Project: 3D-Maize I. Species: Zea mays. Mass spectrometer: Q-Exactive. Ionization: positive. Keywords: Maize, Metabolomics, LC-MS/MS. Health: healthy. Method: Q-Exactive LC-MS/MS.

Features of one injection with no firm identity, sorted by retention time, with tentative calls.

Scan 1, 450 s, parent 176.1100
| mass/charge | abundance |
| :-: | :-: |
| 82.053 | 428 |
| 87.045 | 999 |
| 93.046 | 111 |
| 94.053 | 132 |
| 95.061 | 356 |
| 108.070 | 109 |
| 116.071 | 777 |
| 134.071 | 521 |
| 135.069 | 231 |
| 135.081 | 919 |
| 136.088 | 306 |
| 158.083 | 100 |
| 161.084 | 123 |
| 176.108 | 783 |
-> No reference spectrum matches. No formula scored well.

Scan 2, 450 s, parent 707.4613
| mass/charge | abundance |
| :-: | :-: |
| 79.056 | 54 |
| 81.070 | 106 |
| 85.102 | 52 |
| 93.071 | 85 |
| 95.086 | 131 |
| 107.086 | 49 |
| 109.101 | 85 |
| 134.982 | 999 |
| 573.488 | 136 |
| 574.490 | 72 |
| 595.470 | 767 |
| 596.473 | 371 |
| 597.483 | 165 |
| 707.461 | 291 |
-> [M+Na]+ of C38H69O8P; a weak lead is CCCCCC=CCC=CCCCCCCCC(=O)OC(COC(=O)CCCCCCCC=CCCCCCC)COP(=O)(O)OC or something close to it. Class: Glycerophospholipids. This ion alone may not settle the call.

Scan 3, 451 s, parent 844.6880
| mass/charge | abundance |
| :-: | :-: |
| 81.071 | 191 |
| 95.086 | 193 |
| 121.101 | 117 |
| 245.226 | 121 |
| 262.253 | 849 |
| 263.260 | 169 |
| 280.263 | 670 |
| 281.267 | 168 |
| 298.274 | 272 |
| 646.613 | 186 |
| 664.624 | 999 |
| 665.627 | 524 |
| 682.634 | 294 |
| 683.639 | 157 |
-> A weak lead: HexCer 42:1;O4, C48H93NO10, [M+H]+.

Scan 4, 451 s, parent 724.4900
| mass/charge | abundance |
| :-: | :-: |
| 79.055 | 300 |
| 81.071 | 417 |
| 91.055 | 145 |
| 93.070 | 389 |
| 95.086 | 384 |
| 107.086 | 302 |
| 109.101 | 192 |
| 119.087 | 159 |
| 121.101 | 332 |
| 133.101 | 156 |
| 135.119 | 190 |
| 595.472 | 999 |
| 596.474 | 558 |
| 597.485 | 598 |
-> [M+NH4]+ of C40H67O8P; probably CCC=CCC=CCC=CCCCCCCCC(=O)OCC(COP(=O)(O)OC)OC(=O)CCCCCCCC=CCC=CCC=CCC or a near isomer.
Possible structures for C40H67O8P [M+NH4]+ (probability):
CCC=CCC=CCC=CCCCCCCCC(=O)OCC(COP(=O)(O)OC)OC(=O)CCCCCCCC=CCC=CCC=CCC (0.79)
something else (0.21)

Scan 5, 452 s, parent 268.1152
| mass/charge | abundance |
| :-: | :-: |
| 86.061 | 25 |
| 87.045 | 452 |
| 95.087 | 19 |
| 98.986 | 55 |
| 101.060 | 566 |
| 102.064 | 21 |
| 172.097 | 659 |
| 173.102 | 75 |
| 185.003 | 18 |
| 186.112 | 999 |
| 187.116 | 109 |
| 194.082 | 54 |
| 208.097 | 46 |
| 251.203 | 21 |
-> Ion C11H19NNaO5+, likely [M+Na]+ of C11H19NO5; structure open. Class: Carboxylic acids and derivatives. This ion alone may not settle the call.

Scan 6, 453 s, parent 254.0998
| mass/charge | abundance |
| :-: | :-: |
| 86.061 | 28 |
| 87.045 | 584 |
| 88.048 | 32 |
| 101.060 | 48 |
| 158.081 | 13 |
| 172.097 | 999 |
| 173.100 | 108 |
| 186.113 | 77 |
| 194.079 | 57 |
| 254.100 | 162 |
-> Tentatively 2-[acetyl(2-acetyloxyethyl)amino]ethyl acetate, CC(=O)OCCN(CCOC(C)=O)C(C)=O (C10H17NO5, [M+Na]+). Class: Carboxylic acids and derivatives.
Possible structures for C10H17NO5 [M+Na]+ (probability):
2-[acetyl(2-acetyloxyethyl)amino]ethyl acetate, CC(=O)OCCN(CCOC(C)=O)C(C)=O (0.65)
something else (0.35)

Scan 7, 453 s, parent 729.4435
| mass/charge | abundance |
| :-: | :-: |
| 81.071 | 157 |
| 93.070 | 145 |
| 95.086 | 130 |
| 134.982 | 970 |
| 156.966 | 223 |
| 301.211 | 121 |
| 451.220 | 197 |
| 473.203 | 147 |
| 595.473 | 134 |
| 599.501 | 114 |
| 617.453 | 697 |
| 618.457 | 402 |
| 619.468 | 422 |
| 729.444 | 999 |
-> [M+Na]+ of C40H67O8P; probably CCC=CCC=CCC=CCCCCCCCC(=O)OCC(COP(=O)(O)OC)OC(=O)CCCCCCCC=CCC=CCC=CCC or a near isomer. Class: Glycerophospholipids. This scan alone may not settle the call.
Possible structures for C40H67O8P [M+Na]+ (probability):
CCC=CCC=CCC=CCCCCCCCC(=O)OCC(COP(=O)(O)OC)OC(=O)CCCCCCCC=CCC=CCC=CCC (0.42)
CCC=CCC=CCC=CCC=CCCCCCCC(=O)OC(COC(=O)CCCCCCCC=CCC=CCCC)COP(=O)(O)OC (0.06)
something else (0.52)

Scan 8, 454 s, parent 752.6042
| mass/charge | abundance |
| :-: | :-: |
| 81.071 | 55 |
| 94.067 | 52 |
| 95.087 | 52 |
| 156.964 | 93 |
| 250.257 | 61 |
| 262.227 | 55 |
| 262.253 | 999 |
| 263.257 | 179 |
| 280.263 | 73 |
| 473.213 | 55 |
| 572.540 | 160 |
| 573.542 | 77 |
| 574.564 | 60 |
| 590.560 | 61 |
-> Ion C44H82NO8+, likely [M+H]+ of C44H81NO8; structure open. Class: Sphingolipids. This scan alone may not settle the call.
